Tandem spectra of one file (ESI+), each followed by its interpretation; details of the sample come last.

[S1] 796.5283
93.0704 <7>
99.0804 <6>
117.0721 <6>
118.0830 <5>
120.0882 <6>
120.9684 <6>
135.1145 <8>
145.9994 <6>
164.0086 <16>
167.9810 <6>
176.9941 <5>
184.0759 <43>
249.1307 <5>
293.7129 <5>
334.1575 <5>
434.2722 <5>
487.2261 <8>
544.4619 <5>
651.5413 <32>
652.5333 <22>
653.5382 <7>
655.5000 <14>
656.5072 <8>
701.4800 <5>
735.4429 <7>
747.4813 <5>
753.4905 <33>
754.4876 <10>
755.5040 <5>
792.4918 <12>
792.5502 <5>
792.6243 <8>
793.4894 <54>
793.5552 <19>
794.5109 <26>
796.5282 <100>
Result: Precursor loses C3H6 to 754.4876. The ion is C45H76NNaO7P+. Likely class: Glycerophospholipids. Another ion of the same compound would help confirm this. RT = 11.3 min

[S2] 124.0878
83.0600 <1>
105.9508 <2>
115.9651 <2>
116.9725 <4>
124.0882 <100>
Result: Ion formula probably C6H10N3+. RT = 11.4 min

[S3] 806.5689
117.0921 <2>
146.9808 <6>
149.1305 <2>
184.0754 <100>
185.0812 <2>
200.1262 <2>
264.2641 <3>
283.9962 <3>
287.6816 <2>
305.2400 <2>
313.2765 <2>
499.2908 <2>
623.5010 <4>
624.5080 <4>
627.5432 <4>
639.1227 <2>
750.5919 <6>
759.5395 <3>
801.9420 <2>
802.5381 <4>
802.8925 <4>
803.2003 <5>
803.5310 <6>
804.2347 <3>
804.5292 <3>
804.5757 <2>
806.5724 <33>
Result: Probably PC 38:6, C46H80NO8P, as [M+H]+. RT = 11.6 min

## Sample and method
Organism or sample type: Mus musculus
MS platform: Bruker impact HD (Q-TOF)
Time: embryonic day 17.5
Material: fetal brain
Study: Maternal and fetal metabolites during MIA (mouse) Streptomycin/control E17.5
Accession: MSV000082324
